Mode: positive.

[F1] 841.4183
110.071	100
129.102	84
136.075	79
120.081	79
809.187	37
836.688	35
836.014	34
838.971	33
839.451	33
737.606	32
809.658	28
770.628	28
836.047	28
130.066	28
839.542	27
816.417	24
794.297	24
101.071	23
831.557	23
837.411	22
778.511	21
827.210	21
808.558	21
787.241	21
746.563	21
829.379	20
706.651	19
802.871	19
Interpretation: By mass alone: 130.066 C9H8N+, 120.081 C8H10N+, 101.071 C4H9N2O+. Often a marker: 130.066 (indole methylene), 120.081 (phenylalanine immonium); isomers are possible. No confident formula. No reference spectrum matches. The spectrum may be mixed. Observed at 15.9 min. Energy setting: 15.

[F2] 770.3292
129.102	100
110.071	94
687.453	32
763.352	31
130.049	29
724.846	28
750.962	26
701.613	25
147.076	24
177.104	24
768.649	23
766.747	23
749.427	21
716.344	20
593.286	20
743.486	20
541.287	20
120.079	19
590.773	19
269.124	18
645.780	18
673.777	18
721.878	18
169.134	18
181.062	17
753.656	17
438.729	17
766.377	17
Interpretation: By mass alone: 147.076 C5H11N2O3+. No confident formula. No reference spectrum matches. The spectrum may be mixed. Observed at 16.1 min. Energy setting: 15.

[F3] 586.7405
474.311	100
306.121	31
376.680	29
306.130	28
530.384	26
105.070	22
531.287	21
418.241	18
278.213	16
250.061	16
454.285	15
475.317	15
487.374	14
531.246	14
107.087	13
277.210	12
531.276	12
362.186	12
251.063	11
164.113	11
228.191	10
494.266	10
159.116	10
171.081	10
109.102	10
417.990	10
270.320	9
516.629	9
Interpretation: By mass alone: 109.102 C8H13+, 107.087 C8H11+, 105.070 C8H9+. No confident formula. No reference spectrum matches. The spectrum may be mixed. Observed at 15.2 min. Energy setting: 15.

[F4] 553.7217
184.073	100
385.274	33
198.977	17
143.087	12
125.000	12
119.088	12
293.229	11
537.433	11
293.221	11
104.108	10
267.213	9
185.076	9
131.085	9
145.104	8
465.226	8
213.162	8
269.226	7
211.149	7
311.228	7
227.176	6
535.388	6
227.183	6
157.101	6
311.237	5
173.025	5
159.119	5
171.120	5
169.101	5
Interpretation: By mass alone: 143.087 C11H11+, 104.108 C5H14NO+. No confident formula. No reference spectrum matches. The spectrum may be mixed. Observed at 14.4 min. Energy setting: 15.

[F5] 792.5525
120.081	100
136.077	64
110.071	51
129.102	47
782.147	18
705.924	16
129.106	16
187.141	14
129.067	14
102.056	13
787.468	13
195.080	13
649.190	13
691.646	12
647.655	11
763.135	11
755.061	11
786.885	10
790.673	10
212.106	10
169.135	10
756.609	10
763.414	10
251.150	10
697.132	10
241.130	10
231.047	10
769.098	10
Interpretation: By mass alone: 120.081 C8H10N+, 102.056 C4H8NO2+. Often a marker: 120.081 (phenylalanine immonium); isomers are possible. No confident formula. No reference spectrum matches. The spectrum may be mixed. Observed at 16.0 min. Energy setting: 15.

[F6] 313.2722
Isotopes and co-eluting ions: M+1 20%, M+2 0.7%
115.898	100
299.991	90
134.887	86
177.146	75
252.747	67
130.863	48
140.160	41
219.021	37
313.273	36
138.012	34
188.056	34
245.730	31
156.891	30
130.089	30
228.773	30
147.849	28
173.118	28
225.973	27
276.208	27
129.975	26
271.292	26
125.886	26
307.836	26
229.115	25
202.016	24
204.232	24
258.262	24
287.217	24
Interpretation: Best ion formula, uncertain: C19H37O3+. Possibly formed in the source. Much of the strong signal is not assigned to this ion. Observed at 15.8 min. Energy setting: 15.

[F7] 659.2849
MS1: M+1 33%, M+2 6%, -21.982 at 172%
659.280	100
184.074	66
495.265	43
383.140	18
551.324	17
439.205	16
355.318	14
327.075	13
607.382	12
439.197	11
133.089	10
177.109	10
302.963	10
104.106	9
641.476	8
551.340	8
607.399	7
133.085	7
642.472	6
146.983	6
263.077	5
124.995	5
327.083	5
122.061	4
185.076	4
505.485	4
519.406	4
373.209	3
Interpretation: By mass alone: 122.061 C7H8NO+, 104.106 C5H14NO+. No confident formula. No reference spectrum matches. Observed at 13.6 min. Energy setting: 15.

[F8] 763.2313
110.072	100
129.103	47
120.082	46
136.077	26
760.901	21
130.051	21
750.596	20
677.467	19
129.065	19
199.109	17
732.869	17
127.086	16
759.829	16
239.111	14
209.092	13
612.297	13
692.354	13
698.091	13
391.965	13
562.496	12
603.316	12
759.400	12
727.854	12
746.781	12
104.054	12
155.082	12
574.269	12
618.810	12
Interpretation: By mass alone: 136.077 C8H10NO+, 120.082 C8H10N+. Often a marker: 136.077 (tyrosine immonium), 120.082 (phenylalanine immonium); isomers are possible. No confident formula. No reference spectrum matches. The spectrum may be mixed. Observed at 16.1 min. Energy setting: 15.

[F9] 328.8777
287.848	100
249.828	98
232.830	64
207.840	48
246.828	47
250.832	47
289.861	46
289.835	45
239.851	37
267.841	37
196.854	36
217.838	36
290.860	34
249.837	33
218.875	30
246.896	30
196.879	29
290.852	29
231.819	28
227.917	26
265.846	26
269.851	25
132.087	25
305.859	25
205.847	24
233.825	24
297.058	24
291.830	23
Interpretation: No confident formula. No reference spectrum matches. The spectrum may be mixed. Observed at 22.6 min. Energy setting: 15.

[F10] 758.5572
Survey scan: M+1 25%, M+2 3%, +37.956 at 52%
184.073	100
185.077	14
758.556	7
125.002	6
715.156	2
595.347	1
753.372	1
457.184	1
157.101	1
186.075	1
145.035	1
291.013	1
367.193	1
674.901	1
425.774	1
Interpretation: Likely the lipid PC 34:3 (C42H78NO8P, [M+H]+). The selected precursor is its M+2 isotope peak. Observed at 15.8 min. Energy setting: 15.

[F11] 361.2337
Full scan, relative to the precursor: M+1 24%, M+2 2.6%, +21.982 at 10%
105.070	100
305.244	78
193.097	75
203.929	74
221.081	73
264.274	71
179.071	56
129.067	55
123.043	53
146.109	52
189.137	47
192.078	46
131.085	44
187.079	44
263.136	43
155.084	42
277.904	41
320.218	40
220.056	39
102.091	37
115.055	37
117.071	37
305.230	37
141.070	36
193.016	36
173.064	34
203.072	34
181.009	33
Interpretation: By mass alone: 141.070 C11H9+, 117.071 C9H9+, 115.055 C9H7+, 105.070 C8H9+. No confident formula. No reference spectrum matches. Observed at 12.2 min. Energy setting: 15.

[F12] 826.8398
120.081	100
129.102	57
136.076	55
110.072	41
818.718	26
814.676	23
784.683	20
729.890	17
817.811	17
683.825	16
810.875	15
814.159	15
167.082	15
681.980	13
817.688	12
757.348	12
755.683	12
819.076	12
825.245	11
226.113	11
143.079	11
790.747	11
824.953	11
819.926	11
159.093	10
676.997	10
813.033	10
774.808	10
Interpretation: By mass alone: 120.081 C8H10N+. Often a marker: 120.081 (phenylalanine immonium); isomers are possible. No confident formula. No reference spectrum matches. The spectrum may be mixed. Observed at 16.0 min. Energy setting: 15.

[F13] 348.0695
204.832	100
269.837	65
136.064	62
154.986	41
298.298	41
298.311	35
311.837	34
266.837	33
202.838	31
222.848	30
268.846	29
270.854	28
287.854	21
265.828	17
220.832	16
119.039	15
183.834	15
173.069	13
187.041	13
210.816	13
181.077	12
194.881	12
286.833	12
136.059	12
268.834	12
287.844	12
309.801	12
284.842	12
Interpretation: Best ion formula, uncertain: C10H15N5O7P+. The call may need more than this one scan. Much of the strong signal is not assigned to this ion. The spectrum may be mixed. Observed at 22.9 min. Energy setting: 15.

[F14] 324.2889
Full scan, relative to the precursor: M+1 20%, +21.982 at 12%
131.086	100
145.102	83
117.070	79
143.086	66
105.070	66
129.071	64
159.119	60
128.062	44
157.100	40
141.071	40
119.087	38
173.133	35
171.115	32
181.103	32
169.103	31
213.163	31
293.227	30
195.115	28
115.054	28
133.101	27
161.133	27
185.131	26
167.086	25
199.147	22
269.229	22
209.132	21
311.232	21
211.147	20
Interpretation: Formula candidates: C20H38NO2+ (70% of fragment height). Top candidate: [M+H]+ of C20H37NO2. Under C20H38NO2+: assigned ions: 173.133 C13H17+, 161.133 C12H17+, 157.100 C12H13+, 145.102 C11H13+, 143.086 C11H11+, 133.101 C10H13+, 131.086 C10H11+, 129.071 C10H9+, 119.087 C9H11+, 117.070 C9H9+, 115.054 C9H7+, 105.070 C8H9+. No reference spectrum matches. Observed at 13.3 min. Energy setting: 15.

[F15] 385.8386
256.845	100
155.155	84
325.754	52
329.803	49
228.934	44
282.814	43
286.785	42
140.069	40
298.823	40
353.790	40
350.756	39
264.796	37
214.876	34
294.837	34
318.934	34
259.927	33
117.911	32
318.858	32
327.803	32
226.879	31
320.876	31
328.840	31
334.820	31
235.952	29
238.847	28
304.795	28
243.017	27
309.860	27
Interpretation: By mass alone: 155.155 C9H19N2+. No confident formula. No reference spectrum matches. The spectrum may be mixed. Observed at 18.4 min. Energy setting: 15.

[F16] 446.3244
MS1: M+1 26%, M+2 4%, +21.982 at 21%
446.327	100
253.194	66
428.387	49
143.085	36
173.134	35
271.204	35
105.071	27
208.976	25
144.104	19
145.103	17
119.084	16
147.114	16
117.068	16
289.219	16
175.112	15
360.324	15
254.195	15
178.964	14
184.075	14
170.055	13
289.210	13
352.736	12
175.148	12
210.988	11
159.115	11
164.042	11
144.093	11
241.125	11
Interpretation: By mass alone: 170.055 C6H8N3O3+. No confident formula. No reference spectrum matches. Observed at 12.1 min. Energy setting: 15.

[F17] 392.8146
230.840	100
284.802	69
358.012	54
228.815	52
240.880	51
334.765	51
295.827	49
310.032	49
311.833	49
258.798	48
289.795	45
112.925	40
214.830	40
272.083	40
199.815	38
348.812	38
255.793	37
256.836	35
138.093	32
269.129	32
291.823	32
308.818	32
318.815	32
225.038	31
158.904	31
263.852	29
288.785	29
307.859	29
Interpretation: Losses from the precursor: C2H2O3 to 318.815. By mass alone: 138.093 C8H12NO+. No confident formula. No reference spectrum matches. The spectrum may be mixed. Observed at 18.4 min. Energy setting: 15.

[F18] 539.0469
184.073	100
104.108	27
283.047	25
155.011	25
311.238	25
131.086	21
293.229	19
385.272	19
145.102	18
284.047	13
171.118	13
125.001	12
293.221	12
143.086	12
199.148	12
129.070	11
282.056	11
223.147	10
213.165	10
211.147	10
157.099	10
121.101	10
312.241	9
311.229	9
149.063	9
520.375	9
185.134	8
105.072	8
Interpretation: By mass alone: 171.118 C13H15+, 145.102 C11H13+, 143.086 C11H11+, 131.086 C10H11+, 129.070 C10H9+, 104.108 C5H14NO+. Often a marker: 104.108 (choline); isomers are possible. No confident formula. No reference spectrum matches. The spectrum may be mixed. Observed at 14.4 min. Energy setting: 15.

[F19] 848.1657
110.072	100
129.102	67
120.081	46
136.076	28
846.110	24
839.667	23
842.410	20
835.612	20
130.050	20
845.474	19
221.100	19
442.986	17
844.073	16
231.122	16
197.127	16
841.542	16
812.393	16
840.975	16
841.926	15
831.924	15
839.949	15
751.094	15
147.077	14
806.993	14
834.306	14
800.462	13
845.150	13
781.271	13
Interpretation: By mass alone: 130.050 C5H8NO3+, 120.081 C8H10N+. Often a marker: 120.081 (phenylalanine immonium); isomers are possible. No confident formula. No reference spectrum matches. The spectrum may be mixed. Observed at 16.0 min. Energy setting: 15.

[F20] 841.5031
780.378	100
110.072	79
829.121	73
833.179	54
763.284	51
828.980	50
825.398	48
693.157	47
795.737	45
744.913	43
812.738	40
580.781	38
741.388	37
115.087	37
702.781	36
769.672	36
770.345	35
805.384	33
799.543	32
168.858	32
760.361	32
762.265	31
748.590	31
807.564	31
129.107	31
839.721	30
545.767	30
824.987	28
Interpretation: By mass alone: 115.087 C5H11N2O+. No confident formula. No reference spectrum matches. The spectrum may be mixed. Observed at 16.1 min. Energy setting: 15.

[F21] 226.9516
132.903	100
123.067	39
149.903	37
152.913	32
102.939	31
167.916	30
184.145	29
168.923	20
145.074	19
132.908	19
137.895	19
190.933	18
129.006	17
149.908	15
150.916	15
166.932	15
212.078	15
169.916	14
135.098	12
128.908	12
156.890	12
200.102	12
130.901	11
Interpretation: No confident formula. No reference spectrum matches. The spectrum may be mixed. Observed at 21.9 min. Energy setting: 15.

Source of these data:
Acquired on: Waters SYNAPT G2-S
